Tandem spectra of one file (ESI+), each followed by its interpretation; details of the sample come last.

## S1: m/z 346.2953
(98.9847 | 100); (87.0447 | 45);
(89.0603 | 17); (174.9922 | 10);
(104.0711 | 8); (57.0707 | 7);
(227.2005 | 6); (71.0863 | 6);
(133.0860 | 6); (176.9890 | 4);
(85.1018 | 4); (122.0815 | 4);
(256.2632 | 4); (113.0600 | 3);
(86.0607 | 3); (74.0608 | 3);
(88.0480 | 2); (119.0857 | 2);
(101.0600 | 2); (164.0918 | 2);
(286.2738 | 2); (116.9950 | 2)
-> By mass alone: 104.0711 C4H10NO2+, 89.0603 C4H9O2+, 87.0447 C4H7O2+, 71.0863 C5H11+, 57.0707 C4H9+. Retention time: 1571 s.

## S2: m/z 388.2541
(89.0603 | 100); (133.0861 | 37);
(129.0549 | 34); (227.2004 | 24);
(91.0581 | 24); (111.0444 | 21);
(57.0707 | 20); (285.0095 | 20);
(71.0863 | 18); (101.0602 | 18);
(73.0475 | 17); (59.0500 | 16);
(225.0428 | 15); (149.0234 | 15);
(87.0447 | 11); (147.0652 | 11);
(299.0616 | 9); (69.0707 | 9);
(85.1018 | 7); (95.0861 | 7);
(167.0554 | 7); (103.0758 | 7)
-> By mass alone: 129.0549 C6H9O3+, 111.0444 C6H7O2+, 103.0758 C5H11O2+, 101.0602 C5H9O2+, 95.0861 C7H11+, 89.0603 C4H9O2+, 87.0447 C4H7O2+, 85.1018 C6H13+, 71.0863 C5H11+, 69.0707 C5H9+, 59.0500 C3H7O+, 57.0707 C4H9+. Retention time: 1576 s.

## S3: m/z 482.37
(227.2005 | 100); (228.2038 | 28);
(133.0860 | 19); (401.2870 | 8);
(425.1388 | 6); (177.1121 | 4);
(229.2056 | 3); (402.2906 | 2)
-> No confident match or formula. Retention time: 1572 s.

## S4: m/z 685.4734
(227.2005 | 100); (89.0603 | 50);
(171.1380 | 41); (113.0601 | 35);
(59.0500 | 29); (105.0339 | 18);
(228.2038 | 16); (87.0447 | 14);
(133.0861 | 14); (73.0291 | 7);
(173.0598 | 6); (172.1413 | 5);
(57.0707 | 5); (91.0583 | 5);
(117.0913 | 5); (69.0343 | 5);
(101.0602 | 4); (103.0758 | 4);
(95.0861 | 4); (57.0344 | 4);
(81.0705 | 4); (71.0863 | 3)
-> By mass alone: 113.0601 C6H9O2+, 89.0603 C4H9O2+, 87.0447 C4H7O2+, 73.0291 C3H5O2+, 59.0500 C3H7O+, 57.0707 C4H9+. Retention time: 1577 s.

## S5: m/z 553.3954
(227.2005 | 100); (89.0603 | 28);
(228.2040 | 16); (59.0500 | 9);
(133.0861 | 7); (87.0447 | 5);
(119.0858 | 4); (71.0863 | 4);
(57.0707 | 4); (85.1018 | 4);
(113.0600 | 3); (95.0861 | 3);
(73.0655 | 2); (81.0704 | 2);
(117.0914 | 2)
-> By mass alone: 89.0603 C4H9O2+, 59.0500 C3H7O+. Retention time: 1577 s.

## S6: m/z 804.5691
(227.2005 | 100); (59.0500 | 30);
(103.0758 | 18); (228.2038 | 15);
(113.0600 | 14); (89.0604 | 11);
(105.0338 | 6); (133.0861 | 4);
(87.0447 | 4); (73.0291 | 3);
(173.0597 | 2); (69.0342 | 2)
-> By mass alone: 113.0600 C6H9O2+, 103.0758 C5H11O2+, 89.0604 C4H9O2+, 59.0500 C3H7O+. Retention time: 1575 s.

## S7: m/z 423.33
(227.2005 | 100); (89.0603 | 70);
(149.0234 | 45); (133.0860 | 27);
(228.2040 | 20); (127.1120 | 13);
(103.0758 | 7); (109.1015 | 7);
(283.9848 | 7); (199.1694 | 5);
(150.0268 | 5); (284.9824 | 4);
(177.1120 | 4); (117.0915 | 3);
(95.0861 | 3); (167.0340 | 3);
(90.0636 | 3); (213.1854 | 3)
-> By mass alone: 127.1120 C8H15O+, 109.1015 C8H13+, 103.0758 C5H11O2+, 89.0603 C4H9O2+. Retention time: 1562 s.

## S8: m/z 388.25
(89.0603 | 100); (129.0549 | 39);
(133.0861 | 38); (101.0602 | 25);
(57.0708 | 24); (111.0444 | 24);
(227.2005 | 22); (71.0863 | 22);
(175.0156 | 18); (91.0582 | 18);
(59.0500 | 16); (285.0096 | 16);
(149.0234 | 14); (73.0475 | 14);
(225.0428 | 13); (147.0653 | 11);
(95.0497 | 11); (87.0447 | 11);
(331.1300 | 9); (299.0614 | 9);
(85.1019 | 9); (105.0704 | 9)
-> By mass alone: 129.0549 C6H9O3+, 111.0444 C6H7O2+, 105.0704 C8H9+, 101.0602 C5H9O2+, 95.0497 C6H7O+, 89.0603 C4H9O2+, 87.0447 C4H7O2+, 85.1019 C6H13+, 71.0863 C5H11+, 59.0500 C3H7O+, 57.0708 C4H9+. Retention time: 1561 s.

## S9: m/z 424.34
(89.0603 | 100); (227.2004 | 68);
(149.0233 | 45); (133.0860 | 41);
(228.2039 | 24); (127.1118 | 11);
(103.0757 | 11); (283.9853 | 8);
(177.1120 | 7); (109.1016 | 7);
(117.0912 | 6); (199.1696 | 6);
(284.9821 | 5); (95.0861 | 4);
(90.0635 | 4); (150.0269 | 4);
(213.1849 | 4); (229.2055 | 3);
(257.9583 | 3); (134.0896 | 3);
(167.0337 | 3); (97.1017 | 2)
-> By mass alone: 109.1016 C8H13+, 103.0757 C5H11O2+, 89.0603 C4H9O2+. Retention time: 1563 s.

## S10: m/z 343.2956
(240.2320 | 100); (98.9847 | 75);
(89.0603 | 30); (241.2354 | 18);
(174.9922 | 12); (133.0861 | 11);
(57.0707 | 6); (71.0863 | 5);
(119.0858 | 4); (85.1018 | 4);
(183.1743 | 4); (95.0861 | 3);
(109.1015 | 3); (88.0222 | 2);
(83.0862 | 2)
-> By mass alone: 89.0603 C4H9O2+, 57.0707 C4H9+. Retention time: 1559 s.

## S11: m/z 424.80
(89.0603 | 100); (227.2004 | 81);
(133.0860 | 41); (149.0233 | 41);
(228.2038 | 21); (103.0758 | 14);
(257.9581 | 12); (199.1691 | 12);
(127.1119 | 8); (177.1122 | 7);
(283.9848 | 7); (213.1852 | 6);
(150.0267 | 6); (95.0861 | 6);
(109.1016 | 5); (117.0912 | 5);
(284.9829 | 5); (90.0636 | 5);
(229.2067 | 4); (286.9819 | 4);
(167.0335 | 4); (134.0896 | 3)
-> By mass alone: 117.0912 C6H13O2+, 109.1016 C8H13+, 103.0758 C5H11O2+, 95.0861 C7H11+, 89.0603 C4H9O2+. Retention time: 1576 s.

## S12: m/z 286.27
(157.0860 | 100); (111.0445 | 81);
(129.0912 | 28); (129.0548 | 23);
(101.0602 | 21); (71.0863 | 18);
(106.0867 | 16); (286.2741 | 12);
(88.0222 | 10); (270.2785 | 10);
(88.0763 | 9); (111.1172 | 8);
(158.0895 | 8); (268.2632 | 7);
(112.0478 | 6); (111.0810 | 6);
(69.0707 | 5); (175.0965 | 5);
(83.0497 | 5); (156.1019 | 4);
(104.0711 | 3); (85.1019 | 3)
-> By mass alone: 71.0863 C5H11+. Retention time: 1564 s.

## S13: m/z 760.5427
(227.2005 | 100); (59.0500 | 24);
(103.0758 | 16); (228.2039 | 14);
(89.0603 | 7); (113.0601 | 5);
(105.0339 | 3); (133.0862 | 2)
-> By mass alone: 113.0601 C6H9O2+, 103.0758 C5H11O2+, 89.0603 C4H9O2+, 59.0500 C3H7O+. Retention time: 1576 s.

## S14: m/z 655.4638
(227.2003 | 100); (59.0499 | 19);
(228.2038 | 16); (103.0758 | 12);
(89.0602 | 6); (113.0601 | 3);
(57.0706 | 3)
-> By mass alone: 103.0758 C5H11O2+, 89.0602 C4H9O2+, 59.0499 C3H7O+. Retention time: 1575 s.

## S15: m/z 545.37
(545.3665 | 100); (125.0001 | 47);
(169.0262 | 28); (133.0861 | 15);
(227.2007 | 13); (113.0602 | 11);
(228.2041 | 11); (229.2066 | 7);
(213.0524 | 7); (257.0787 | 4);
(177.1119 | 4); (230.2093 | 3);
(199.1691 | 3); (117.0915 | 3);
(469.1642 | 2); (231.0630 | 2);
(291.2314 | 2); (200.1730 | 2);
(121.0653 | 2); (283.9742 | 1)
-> By mass alone: 117.0915 C6H13O2+, 113.0602 C6H9O2+. Retention time: 1573 s.

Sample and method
Organism: Theonella swinhoei
Instrument: Q Exactive
Preparation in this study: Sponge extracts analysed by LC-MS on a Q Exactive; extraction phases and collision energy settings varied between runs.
Dataset: Theonella swinhoei (white chemotype)
